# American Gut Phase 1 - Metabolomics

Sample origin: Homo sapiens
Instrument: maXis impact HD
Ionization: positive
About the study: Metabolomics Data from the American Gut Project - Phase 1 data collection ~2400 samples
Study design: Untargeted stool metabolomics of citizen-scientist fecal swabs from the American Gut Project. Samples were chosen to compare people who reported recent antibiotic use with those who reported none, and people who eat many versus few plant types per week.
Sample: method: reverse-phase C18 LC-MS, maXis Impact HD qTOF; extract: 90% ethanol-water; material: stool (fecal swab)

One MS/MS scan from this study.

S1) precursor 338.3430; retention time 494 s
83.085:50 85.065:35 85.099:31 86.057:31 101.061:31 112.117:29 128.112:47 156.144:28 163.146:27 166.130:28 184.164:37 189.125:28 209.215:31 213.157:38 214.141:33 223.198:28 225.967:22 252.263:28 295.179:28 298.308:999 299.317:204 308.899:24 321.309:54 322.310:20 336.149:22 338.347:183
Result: Ion formula C22H44NO+; adduct and structure open. This scan alone may not settle the call.
